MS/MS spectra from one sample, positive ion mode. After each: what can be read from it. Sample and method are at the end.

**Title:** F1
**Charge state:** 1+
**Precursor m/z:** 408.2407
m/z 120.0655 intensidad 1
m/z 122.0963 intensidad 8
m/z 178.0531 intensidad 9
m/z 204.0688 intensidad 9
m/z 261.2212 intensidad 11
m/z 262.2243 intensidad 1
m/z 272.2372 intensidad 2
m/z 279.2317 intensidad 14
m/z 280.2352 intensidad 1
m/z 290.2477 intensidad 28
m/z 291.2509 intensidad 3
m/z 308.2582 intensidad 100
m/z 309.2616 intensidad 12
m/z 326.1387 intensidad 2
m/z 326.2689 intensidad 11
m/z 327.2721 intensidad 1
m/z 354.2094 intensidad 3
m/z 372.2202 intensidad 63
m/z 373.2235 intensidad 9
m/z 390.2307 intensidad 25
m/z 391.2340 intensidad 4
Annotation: Losses from the precursor: H2O to 390.2307, 2 H2O to 372.2202. Fragments with one fitting formula: 122.0963 C8H12N+. Formula candidates: C21H35N3O3P+ (77% of fragment height). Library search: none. Retention time: 3.7 min.

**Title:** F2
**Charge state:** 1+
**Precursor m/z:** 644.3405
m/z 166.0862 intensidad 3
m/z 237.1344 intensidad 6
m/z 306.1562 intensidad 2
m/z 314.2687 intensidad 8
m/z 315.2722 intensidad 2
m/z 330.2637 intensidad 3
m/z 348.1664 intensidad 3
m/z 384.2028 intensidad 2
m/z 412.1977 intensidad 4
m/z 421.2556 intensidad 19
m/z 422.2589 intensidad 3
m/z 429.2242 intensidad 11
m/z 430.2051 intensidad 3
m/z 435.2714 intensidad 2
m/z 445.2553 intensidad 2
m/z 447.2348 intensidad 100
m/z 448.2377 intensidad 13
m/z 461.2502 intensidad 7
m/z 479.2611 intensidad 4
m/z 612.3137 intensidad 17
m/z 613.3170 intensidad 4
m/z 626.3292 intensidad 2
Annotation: Losses from the precursor: CH4O to 612.3137. Formula candidates: C30H50N3O12+ (91% of fragment height). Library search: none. Retention time: 3.7 min.

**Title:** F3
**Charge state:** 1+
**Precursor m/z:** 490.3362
m/z 124.1121 intensidad 4 [C8H14N+]
m/z 151.1481 intensidad 1
m/z 169.1586 intensidad 1
m/z 213.1848 intensidad 1
m/z 274.2529 intensidad 1
m/z 292.2633 intensidad 7 [C19H34NO+]
m/z 310.2739 intensidad 32 [C19H36NO2+]
m/z 311.2773 intensidad 3
m/z 314.1816 intensidad 1
m/z 328.2845 intensidad 40 [C19H38NO3+]
m/z 329.2879 intensidad 5
m/z 354.1619 intensidad 1
m/z 454.3164 intensidad 2
m/z 472.3269 intensidad 67 [C25H46NO7+ (loss of H2O)]
m/z 473.3302 intensidad 11
m/z 490.3375 intensidad 100 [C25H48NO8+ precursor]
Annotation: Likely formula C25H47NO8 ([M+H]+, ion C25H48NO8+). Retention time: 3.8 min.

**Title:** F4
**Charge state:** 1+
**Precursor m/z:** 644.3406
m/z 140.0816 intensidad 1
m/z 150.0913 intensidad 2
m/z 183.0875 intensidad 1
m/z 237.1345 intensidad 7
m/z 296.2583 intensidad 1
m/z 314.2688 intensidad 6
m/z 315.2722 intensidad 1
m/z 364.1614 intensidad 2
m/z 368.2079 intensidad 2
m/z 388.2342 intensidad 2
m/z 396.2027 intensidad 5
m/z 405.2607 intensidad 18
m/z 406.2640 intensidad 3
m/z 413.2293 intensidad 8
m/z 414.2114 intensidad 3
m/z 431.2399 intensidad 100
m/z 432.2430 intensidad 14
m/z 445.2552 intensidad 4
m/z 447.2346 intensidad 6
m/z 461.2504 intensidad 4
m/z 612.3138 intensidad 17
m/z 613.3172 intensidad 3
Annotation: Losses from the precursor: CH4O to 612.3138. Formula candidates: C30H50N3O12+ (94% of fragment height). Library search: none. Retention time: 3.8 min.

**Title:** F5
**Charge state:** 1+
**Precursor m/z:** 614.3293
m/z 140.0816 intensidad 1
m/z 150.0912 intensidad 3
m/z 183.0875 intensidad 1
m/z 237.1343 intensidad 7
m/z 297.1342 intensidad 1
m/z 331.1398 intensidad 1
m/z 348.1664 intensidad 2
m/z 368.2077 intensidad 2
m/z 388.2339 intensidad 2
m/z 396.2027 intensidad 5
m/z 405.2606 intensidad 20
m/z 406.2638 intensidad 3
m/z 413.2292 intensidad 5
m/z 414.2118 intensidad 4
m/z 431.2397 intensidad 100 [C21H31N6O4+]
m/z 432.2426 intensidad 16
m/z 596.3187 intensidad 18 [C30H42N7O6+ (loss of H2O)]
m/z 597.3216 intensidad 5
Annotation: Ion formula probably C30H44N7O7+. Retention time: 3.8 min.

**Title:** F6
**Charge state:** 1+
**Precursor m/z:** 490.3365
m/z 107.0855 intensidad 1
m/z 110.0963 intensidad 1
m/z 115.0866 intensidad 1
m/z 120.0807 intensidad 1
m/z 124.1120 intensidad 4 [C8H14N+]
m/z 151.1481 intensidad 2
m/z 169.1586 intensidad 2
m/z 177.1638 intensidad 1
m/z 213.1848 intensidad 1
m/z 274.2528 intensidad 1
m/z 292.2631 intensidad 13 [C19H34NO+]
m/z 293.2665 intensidad 1
m/z 296.2583 intensidad 1
m/z 299.1818 intensidad 1
m/z 310.2737 intensidad 40 [C19H36NO2+]
m/z 311.2770 intensidad 4
m/z 328.2843 intensidad 60 [C19H38NO3+]
m/z 329.2876 intensidad 7
m/z 454.3167 intensidad 2
m/z 472.3267 intensidad 46 [C25H46NO7+ (loss of H2O)]
m/z 473.3300 intensidad 7
m/z 490.3372 intensidad 100 [C25H48NO8+ precursor]
Annotation: Likely formula C25H47NO8 ([M+H]+, ion C25H48NO8+). Retention time: 3.9 min.

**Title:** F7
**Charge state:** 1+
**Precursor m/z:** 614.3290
m/z 140.0817 intensidad 1
m/z 150.0912 intensidad 2
m/z 183.0876 intensidad 1
m/z 237.1344 intensidad 7
m/z 348.1664 intensidad 2
m/z 368.2078 intensidad 2
m/z 388.2339 intensidad 2
m/z 396.2029 intensidad 5
m/z 405.2606 intensidad 19
m/z 406.2639 intensidad 3
m/z 413.2292 intensidad 5
m/z 414.2119 intensidad 4
m/z 431.2398 intensidad 100 [C21H31N6O4+]
m/z 432.2428 intensidad 15
m/z 596.3188 intensidad 19 [C30H42N7O6+ (loss of H2O)]
m/z 597.3217 intensidad 5
Annotation: Ion formula probably C30H44N7O7+. Retention time: 3.9 min.

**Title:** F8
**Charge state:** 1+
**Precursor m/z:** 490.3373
m/z 121.1011 intensidad 1
m/z 124.1120 intensidad 5 [C8H14N+]
m/z 151.1481 intensidad 2 [C11H19+]
m/z 169.1586 intensidad 2 [C11H21O+]
m/z 177.1637 intensidad 2
m/z 213.1848 intensidad 1
m/z 274.2532 intensidad 1
m/z 291.2317 intensidad 1
m/z 292.2631 intensidad 8 [C19H34NO+]
m/z 293.2673 intensidad 1
m/z 299.1824 intensidad 1
m/z 309.2979 intensidad 1
m/z 310.2737 intensidad 31 [C19H36NO2+]
m/z 311.2772 intensidad 3
m/z 326.3058 intensidad 1
m/z 327.3084 intensidad 2
m/z 328.2843 intensidad 42 [C19H38NO3+]
m/z 329.2878 intensidad 5
m/z 454.3156 intensidad 2
m/z 472.3266 intensidad 49 [C25H46NO7+ (loss of H2O)]
m/z 473.3301 intensidad 8
m/z 490.3371 intensidad 100 [C25H48NO8+ precursor]
Annotation: Likely formula C25H47NO8 ([M+H]+, ion C25H48NO8+). Retention time: 4.0 min.

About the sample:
Source: Streptomyces sp.
Acquired on: Q Exactive
Preparation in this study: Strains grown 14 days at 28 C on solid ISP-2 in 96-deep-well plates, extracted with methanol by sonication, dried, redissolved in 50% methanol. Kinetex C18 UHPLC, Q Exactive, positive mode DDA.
Sample metadata: time: 14 days; material: culture extract; extract: methanol; medium: ISP-2 agar; method: C18 reversed phase, positive mode DDA, Q Exactive
Project: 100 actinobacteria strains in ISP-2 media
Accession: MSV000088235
